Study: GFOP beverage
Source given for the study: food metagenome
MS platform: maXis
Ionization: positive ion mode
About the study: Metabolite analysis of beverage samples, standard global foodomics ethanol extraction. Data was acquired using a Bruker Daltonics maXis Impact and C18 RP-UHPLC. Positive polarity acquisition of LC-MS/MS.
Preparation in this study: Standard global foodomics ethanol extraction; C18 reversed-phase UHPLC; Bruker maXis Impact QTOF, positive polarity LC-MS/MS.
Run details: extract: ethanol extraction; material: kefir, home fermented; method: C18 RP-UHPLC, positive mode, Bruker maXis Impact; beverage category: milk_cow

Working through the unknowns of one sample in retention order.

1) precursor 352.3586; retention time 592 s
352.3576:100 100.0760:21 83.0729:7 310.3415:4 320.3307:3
Losses from the precursor: CH4O to 320.3307. The ion is C23H46NO+. This scan alone may not settle the call. Confidence 0.95.

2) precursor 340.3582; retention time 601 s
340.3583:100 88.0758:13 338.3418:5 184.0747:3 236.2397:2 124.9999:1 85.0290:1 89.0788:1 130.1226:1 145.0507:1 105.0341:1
Ion C22H46NO+, likely [M+H]+ of C22H45NO; structure open. This scan alone may not settle the call. Confidence 0.91.
Possible structures for C22H45NO [M+H]+ (probability): 0.10 N-octadecylbutanamide, CCCCCCCCCCCCCCCCCCNC(=O)CCC | 0.05 4-octadecylmorpholine, CCCCCCCCCCCCCCCCCCN1CCOCC1 | 0.03 2-methyl-N-octadecylpropanamide, CCCCCCCCCCCCCCCCCCNC(=O)C(C)C | 0.82 none of these

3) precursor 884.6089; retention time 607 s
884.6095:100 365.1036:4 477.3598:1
A weak lead: Hex2Cer 34:1;O2, C46H87NO13, [M+Na]+. Another ion of the same compound would help confirm this. Confidence 0.67.

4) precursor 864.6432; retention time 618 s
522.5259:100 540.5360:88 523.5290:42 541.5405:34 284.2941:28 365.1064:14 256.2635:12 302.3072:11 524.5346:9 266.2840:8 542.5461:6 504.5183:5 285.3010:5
Losses from the precursor: C12H20O10 to 540.5360. A weak lead: Hex2Cer 34:0;O2, C46H89NO13, [M+H]+. This scan alone may not settle the call. Confidence 0.59.

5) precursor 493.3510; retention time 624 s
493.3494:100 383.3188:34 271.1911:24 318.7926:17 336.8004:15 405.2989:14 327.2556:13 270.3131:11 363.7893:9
Main product ions: 383.3188 C23H43O4+, 327.2556 C19H35O4+, 271.1911 C15H27O4+. Best ion formula, uncertain: C27H50NaO6+. Confidence 0.53.

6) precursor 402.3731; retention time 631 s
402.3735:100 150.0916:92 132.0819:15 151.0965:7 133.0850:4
Fragment formulas: 150.0916 C9H12NO+, 132.0819 C9H10N+. Ion C27H48NO+, likely [M+H]+ of C27H47NO; structure open. Confidence 0.78.
Possible structures for C27H47NO [M+H]+ (probability): 0.18 N-octadecyl-3-phenylpropanamide, CCCCCCCCCCCCCCCCCCNC(=O)CCc1ccccc1 | 0.11 CCCCCCCCCCCCCCCCCCNC(=O)c1ccc(CC)cc1 (in silico) | 0.71 none of these

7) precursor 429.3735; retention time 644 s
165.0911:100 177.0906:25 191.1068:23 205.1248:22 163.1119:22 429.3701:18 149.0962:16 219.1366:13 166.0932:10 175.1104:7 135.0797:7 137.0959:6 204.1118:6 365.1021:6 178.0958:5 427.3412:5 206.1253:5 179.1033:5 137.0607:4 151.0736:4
Assigned ions: 191.1068 C12H15O2+, 177.0906 C11H13O2+, 165.0911 C10H13O2+, 163.1119 C11H15O+. Best ion formula, uncertain: C29H49O2+. Confidence 0.58.
Possible structures (probability): 0.30 Cc1c(C)c2c(c(C)c1O)C=CC(C)(CCCC(C)CCCC(C)CCCC(C)C)O2 as [M+H]+ | 0.07 Tocopherylquinone, CC1=C(C)C(=O)C(CCC(C)(O)CCCC(C)CCCC(C)CCCC(C)C)=C(C)C1=O as [M+H-H2O]+ | 0.63 none of these

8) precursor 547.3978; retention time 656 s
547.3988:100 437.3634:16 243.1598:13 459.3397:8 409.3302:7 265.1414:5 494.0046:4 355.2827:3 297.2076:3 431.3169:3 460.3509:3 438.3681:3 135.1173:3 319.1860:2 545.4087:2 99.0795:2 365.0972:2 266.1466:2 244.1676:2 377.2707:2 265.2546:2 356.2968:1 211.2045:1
Best ion formula, uncertain: C31H56NaO6+.

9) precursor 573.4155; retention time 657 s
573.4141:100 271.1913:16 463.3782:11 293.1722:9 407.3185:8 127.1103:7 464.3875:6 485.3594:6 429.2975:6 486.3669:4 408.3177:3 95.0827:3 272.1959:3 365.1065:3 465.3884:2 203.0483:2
Fragment formulas: 407.3185 C25H43O4+, 271.1913 C15H27O4+, 127.1103 C8H15O+. Best ion formula, uncertain: C33H58NaO6+.

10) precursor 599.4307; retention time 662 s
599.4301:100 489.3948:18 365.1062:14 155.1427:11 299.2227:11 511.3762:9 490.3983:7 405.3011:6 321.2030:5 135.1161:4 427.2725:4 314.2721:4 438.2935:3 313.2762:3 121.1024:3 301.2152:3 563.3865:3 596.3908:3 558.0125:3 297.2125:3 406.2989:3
Peaks explained: 299.2227 C17H31O4+, 155.1427 C10H19O+. Best ion formula, uncertain: C35H60NaO6+.

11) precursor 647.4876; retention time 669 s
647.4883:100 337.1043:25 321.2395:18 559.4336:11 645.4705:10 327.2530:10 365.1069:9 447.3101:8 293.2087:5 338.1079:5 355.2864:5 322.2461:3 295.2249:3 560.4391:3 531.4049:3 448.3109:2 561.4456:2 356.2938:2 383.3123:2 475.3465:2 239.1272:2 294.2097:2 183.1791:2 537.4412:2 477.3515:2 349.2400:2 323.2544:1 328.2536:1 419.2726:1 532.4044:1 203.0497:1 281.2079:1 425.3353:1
Ranked ion formulas (unconfirmed): C37H68NaO7+, score 0.09.

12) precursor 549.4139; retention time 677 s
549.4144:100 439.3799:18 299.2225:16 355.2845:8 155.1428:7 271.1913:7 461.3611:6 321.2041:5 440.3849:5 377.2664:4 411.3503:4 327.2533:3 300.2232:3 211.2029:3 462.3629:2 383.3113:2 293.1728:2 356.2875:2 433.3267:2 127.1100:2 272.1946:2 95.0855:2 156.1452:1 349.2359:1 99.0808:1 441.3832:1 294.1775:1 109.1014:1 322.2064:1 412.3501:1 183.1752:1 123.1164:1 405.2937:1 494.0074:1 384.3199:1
Best ion formula, uncertain: C31H58NaO6+.

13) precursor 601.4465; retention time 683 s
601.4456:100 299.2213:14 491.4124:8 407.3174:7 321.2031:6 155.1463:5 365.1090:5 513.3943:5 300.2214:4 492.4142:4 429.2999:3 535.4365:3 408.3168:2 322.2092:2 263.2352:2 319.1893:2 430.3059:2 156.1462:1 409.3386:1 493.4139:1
Best ion formula, uncertain: C35H62NaO6+.

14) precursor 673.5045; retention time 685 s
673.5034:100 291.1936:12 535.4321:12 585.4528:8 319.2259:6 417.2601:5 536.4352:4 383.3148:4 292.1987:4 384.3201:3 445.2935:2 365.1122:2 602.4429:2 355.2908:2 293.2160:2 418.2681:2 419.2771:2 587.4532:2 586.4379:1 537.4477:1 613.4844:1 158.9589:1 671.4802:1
Losses from the precursor: C2H4O2 to 613.4844. Best ion formula, uncertain: C39H70NaO7+.

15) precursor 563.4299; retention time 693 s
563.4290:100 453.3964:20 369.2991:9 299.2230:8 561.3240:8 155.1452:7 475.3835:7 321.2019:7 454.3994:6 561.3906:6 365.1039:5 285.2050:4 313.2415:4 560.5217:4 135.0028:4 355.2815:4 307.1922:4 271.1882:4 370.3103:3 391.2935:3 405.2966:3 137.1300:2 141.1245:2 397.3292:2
Best ion formula, uncertain: C32H60NaO6+.

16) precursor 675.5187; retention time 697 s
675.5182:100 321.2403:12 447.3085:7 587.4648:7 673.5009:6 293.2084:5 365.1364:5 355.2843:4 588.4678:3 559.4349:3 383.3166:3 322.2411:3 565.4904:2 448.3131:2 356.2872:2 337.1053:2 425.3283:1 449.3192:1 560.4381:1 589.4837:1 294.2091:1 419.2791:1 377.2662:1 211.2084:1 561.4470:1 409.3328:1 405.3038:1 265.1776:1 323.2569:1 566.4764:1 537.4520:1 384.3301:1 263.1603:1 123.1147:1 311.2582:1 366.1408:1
Best ion formula, uncertain: C39H72NaO7+.
